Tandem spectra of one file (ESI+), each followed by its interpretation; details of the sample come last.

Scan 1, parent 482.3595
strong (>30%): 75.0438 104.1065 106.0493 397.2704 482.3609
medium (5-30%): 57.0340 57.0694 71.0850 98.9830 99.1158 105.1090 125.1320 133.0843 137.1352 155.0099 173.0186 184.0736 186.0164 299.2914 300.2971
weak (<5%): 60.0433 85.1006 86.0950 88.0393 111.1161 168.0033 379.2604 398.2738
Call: Probably LPC O-16:0, C24H52NO6P, as [M+H]+. This scan alone may not settle the call. (p = 0.85). Retention time: 2.8 min.

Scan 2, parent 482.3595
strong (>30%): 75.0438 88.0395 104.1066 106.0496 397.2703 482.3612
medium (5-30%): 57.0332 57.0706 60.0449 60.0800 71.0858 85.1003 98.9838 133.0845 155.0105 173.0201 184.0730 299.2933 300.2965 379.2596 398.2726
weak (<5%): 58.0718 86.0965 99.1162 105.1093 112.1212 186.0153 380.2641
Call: Probably LPC O-16:0, C24H52NO6P, as [M+H]+. This scan alone may not settle the call. (p = 0.81). Retention time: 2.9 min.

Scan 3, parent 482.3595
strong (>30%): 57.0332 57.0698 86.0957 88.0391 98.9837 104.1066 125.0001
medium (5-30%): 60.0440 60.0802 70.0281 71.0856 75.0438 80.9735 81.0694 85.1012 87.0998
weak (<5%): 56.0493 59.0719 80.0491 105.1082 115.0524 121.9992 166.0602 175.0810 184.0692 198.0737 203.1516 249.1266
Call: Probably LPC O-16:0, C24H52NO6P, as [M+H]+. This scan alone may not settle the call. (p = 0.76). Retention time: 2.9 min.

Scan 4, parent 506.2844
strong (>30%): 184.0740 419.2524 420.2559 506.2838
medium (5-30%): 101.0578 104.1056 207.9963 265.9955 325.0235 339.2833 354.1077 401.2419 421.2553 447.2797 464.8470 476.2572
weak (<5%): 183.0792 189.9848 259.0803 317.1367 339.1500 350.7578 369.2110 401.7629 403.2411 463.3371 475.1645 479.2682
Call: Fragments: 419.2524 C19H41NaO6P+, 401.2419 C19H39NaO5P+. A weak lead: LPS O-16:0, C22H46NO8P, [M+Na]+. (p = 0.65). Retention time: 2.9 min.

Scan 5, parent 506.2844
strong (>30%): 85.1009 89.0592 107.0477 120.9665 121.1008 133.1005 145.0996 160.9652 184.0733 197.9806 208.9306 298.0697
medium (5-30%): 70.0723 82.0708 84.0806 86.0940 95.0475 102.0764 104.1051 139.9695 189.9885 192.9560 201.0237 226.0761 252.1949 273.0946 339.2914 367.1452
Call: The ion is C22H46NNaO8P+. Likely class: Glycerophospholipids. This scan alone may not settle the call. (p = 0.94). Retention time: 2.9 min.

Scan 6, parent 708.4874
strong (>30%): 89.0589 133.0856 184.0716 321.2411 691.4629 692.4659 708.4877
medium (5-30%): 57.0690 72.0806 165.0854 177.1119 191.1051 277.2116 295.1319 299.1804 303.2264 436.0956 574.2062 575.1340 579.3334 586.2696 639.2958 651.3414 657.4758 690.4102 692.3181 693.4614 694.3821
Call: Neutral losses: NH3 to 691.4629. Small ions: 89.0589 C4H9O2+, 72.0806 C4H10N+, 57.0690 C4H9+. Commonly read as 89.0589 (polyethylene glycol unit), though other structures fit. No confident formula. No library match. Retention time: 2.9 min.

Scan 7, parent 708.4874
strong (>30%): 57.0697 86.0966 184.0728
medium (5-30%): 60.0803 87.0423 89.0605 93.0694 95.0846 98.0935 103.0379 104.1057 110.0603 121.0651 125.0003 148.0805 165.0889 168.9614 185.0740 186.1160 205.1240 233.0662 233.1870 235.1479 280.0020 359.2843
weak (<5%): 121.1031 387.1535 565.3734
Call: Small ions: 86.0966 C5H12N+, 60.0803 C3H10N+, 57.0697 C4H9+. No confident formula. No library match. Retention time: 2.9 min.

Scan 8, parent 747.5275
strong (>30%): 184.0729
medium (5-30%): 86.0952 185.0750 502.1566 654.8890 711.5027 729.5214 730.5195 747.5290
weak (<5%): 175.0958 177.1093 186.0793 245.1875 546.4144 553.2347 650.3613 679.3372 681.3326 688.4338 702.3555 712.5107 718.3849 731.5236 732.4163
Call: Tentative composition C39H76N2O9P+. This scan alone may not settle the call. (p = 0.72). Retention time: 3.0 min.

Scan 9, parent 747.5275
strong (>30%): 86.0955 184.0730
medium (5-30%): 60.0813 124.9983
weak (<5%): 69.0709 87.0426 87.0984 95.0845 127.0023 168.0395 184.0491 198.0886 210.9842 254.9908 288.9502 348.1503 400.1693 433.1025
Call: Tentative composition C39H76N2O9P+. This scan alone may not settle the call. (p = 0.72). Retention time: 3.0 min.

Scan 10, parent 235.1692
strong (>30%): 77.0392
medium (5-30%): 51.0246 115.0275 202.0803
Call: Likely formula C15H22O2 ([M+H]+, ion C15H23O2+). (p = 0.78). Retention time: 3.0 min.

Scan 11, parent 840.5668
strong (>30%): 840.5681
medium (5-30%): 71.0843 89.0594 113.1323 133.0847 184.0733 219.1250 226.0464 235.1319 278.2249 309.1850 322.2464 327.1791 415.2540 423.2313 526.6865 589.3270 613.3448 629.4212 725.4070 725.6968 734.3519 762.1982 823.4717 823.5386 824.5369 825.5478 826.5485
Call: Neutral losses: NH3 to 823.5386. Small ions: 113.1323 C8H17+, 89.0594 C4H9O2+. Commonly read as 89.0594 (polyethylene glycol unit), though other structures fit. No confident formula. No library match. Retention time: 3.0 min.

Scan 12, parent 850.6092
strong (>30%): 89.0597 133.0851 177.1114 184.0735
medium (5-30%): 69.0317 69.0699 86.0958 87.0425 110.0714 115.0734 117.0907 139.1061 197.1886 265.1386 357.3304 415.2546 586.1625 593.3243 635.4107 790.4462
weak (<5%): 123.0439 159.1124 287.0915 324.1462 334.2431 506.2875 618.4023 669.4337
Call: Small ions: 89.0597 C4H9O2+, 86.0958 C5H12N+, 69.0699 C5H9+. Commonly read as 89.0597 (polyethylene glycol unit), though other structures fit. No confident formula. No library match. Retention time: 3.0 min.

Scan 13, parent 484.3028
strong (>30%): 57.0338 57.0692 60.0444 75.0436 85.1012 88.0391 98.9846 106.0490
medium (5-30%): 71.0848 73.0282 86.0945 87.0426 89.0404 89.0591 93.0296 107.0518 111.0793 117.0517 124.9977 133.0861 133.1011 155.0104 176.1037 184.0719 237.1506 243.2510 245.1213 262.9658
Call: Fragment formulas: 88.0391 C3H6NO2+, 57.0692 C4H9+. Probably LPS O-16:0, C22H46NO8P, as [M+H]+. (p = 0.83). Retention time: 3.0 min.

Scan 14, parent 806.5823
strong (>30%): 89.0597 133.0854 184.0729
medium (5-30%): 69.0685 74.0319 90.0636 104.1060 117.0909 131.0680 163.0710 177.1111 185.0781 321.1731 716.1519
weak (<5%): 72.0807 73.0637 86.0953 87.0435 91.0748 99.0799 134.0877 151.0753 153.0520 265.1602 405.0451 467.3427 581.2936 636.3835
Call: Small ions: 104.1060 C5H14NO+, 89.0597 C4H9O2+. Commonly read as 89.0597 (polyethylene glycol unit), though other structures fit. No confident formula. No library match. Retention time: 3.0 min.

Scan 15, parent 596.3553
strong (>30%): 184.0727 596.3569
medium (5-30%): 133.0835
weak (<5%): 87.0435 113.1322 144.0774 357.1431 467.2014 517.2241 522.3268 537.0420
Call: Tentative composition C28H55NO10P+. Likely class: Glycerophospholipids. This scan alone may not settle the call. (p = 0.71). Retention time: 3.0 min.

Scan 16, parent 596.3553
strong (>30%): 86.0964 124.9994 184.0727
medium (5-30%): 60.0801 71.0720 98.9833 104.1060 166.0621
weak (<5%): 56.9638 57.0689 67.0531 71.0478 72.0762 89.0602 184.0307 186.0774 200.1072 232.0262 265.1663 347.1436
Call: Fragment formulas: 166.0621 C5H13NO3P+, 124.9994 C2H6O4P+, 104.1060 C5H14NO+, 98.9833 H4O4P+, 86.0964 C5H12N+, 60.0801 C3H10N+. Probably PC 20:1;O2, C28H54NO10P, as [M+H]+. (p = 0.76). Retention time: 3.0 min.

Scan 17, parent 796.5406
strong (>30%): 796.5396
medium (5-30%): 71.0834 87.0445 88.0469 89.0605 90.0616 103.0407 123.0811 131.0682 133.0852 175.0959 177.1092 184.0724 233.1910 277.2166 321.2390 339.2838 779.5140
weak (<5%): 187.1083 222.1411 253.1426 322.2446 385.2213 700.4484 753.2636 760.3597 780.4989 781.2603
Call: Neutral losses: NH3 to 779.5140. Small ions: 123.0811 C8H11O+, 89.0605 C4H9O2+, 87.0445 C4H7O2+. Commonly read as 89.0605 (polyethylene glycol unit), though other structures fit. No confident formula. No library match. Retention time: 3.1 min.

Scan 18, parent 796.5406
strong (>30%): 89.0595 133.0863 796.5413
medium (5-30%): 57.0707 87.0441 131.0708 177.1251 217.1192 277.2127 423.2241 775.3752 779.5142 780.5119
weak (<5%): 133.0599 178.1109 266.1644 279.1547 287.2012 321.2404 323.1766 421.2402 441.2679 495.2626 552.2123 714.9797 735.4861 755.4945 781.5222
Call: Neutral losses: NH3 to 779.5142. Fragments: 133.0863 C6H13O3+, 89.0595 C4H9O2+. Tentative composition C40H78NO14+. (p = 0.63). Retention time: 3.1 min.

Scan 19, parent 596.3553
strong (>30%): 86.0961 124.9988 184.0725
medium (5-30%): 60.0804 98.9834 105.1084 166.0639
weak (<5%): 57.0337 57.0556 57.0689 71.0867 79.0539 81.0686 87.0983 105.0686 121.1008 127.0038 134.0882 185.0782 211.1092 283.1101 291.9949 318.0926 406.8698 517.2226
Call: Probably PC 20:1;O2, C28H54NO10P, as [M+H]+. (p = 0.74). Retention time: 3.1 min.

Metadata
Organism or sample type: Tunicata
Mass spectrometer: 6545 Q-TOF LC/MS
Preparation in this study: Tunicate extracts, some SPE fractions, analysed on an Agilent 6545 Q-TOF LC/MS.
Material: tunicate
Method: Agilent 6545 Q-TOF LC/MS
Data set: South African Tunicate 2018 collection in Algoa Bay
